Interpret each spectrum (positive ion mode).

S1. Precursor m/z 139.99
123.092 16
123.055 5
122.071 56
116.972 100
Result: No confident match or formula. Retention time: 8.9 min.

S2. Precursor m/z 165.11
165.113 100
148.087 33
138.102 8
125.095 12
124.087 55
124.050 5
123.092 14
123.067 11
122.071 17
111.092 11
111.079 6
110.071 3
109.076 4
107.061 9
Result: Small ions: 111.092 C6H11N2+. Retention time: 8.9 min.

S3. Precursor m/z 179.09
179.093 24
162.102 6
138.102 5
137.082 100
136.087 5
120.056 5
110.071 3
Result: Small ions: 137.082 C6H9N4+. Retention time: 8.9 min.

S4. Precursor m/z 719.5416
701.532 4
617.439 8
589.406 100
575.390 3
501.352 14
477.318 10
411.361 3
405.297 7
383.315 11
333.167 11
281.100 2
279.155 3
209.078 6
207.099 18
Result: Not annotated. Retention time: 8.9 min.

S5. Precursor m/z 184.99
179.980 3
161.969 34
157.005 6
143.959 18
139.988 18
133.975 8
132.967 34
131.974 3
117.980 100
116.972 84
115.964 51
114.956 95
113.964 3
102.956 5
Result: Reads as inorganic or metal-containing ion. Retention time: 8.9 min.

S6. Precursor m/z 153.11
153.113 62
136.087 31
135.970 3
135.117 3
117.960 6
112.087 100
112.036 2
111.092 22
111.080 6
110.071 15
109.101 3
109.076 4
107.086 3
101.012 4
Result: Not annotated. Retention time: 8.9 min.

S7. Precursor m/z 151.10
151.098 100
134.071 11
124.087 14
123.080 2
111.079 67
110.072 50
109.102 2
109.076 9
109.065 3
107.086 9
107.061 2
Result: Small ions: 110.072 C5H8N3+, 109.076 C6H9N2+, 107.086 C8H11+. Possible markers: 110.072 (histidine immonium). Retention time: 8.9 min.

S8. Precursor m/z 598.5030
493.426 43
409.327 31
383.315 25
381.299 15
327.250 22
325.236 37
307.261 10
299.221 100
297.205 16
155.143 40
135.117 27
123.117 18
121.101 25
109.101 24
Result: Small ions: 155.143 C10H19O+, 135.117 C10H15+, 123.117 C9H15+, 109.101 C8H13+. Retention time: 9.0 min.

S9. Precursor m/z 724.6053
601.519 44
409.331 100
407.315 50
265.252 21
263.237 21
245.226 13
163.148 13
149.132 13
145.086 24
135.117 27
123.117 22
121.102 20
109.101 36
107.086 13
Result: Small ions: 163.148 C12H19+, 149.132 C11H17+, 145.086 C7H13O3+, 135.117 C10H15+, 123.117 C9H15+, 109.101 C8H13+, 107.086 C8H11+. Retention time: 9.0 min.

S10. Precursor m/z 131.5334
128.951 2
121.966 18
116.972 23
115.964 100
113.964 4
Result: Reads as inorganic or metal-containing ion. Retention time: 9.0 min.

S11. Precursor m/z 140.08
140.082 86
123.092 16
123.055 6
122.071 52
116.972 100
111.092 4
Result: Small ions: 123.055 C6H7N2O+, 122.071 C6H8N3+. Retention time: 9.0 min.

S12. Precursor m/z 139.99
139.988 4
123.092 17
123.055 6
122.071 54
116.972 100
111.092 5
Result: Unknown. Retention time: 9.0 min.

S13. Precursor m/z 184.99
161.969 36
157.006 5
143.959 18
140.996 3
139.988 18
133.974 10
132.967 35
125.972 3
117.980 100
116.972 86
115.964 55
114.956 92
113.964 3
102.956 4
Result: Reads as inorganic or metal-containing ion. Retention time: 9.0 min.

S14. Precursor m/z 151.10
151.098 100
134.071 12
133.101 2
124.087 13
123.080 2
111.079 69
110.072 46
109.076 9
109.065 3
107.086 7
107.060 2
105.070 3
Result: Small ions: 110.072 C5H8N3+, 109.076 C6H9N2+, 107.086 C8H11+. Possible markers: 110.072 (histidine immonium). Retention time: 9.0 min.

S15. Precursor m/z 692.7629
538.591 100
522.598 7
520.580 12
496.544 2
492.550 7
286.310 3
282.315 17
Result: Reads as inorganic or metal-containing ion. Retention time: 9.0 min.

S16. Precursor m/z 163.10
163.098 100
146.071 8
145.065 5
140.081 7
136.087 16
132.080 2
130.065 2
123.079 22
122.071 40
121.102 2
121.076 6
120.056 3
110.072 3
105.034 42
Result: Small ions: 132.080 C9H10N+, 110.072 C5H8N3+. Retention time: 9.0 min.

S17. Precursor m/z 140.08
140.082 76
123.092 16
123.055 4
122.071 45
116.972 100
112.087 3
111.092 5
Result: Small ions: 122.071 C6H8N3+. Retention time: 9.1 min.

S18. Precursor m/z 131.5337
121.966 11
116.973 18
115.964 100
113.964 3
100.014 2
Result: Reads as inorganic or metal-containing ion. Retention time: 9.1 min.

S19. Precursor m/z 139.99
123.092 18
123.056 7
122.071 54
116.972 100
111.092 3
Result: Not annotated. Retention time: 9.1 min.

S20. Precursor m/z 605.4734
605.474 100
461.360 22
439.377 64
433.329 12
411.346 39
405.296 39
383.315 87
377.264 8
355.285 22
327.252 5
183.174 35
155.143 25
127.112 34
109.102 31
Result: Small ions: 155.143 C10H19O+, 127.112 C8H15O+, 109.102 C8H13+. Retention time: 9.1 min.

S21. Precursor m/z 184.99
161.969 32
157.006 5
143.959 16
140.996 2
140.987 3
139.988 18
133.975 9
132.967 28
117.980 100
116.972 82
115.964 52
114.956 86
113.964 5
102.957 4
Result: Reads as inorganic or metal-containing ion. Retention time: 9.1 min.

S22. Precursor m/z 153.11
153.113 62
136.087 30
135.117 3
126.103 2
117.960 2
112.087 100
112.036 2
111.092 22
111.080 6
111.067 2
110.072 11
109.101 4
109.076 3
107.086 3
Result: Not annotated. Retention time: 9.1 min.

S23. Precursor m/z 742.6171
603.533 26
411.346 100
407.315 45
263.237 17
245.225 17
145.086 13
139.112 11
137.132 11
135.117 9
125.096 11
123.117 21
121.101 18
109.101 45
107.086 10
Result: Small ions: 145.086 C7H13O3+, 139.112 C9H15O+, 137.132 C10H17+, 135.117 C10H15+, 125.096 C8H13O+, 123.117 C9H15+, 109.101 C8H13+, 107.086 C8H11+. Retention time: 9.1 min.

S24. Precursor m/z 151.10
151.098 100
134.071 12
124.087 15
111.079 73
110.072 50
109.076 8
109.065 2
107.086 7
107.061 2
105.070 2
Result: Small ions: 110.072 C5H8N3+, 109.076 C6H9N2+, 107.086 C8H11+. Possible markers: 110.072 (histidine immonium). Retention time: 9.1 min.

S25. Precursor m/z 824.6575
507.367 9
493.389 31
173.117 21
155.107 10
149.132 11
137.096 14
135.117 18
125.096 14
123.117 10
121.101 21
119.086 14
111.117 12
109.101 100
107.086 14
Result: Small ions: 173.117 C9H17O3+, 155.107 C9H15O2+, 149.132 C11H17+, 137.096 C9H13O+, 135.117 C10H15+, 125.096 C8H13O+, 123.117 C9H15+, 119.086 C9H11+, 111.117 C8H15+, 109.101 C8H13+, 107.086 C8H11+. Retention time: 9.2 min.

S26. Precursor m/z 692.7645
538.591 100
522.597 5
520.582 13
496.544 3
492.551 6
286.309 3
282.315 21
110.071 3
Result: Reads as inorganic or metal-containing ion. Retention time: 9.2 min.

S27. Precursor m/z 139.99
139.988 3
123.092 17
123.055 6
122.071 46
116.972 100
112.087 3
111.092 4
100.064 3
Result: Not annotated. Retention time: 9.2 min.

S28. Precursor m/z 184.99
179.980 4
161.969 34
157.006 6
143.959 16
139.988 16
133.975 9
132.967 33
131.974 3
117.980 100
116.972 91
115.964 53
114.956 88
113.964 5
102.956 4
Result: Reads as inorganic or metal-containing ion. Retention time: 9.2 min.

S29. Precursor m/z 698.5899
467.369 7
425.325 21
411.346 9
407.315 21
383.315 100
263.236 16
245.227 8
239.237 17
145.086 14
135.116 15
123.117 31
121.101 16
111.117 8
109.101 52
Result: Small ions: 145.086 C7H13O3+, 135.116 C10H15+, 123.117 C9H15+, 111.117 C8H15+, 109.101 C8H13+. Retention time: 9.2 min.

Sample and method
Organisms in the study include: Homo sapiens, Felis catus
Instrument: qExactive
Preparation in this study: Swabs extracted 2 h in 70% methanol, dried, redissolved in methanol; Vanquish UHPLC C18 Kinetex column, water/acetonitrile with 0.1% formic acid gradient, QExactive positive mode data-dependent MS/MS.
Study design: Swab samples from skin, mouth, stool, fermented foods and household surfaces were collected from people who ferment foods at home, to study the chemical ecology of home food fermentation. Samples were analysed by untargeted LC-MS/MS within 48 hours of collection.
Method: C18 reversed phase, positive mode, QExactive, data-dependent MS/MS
Extract: 70% methanol swab extract
Title: Fermentation Festival Samples GNPS
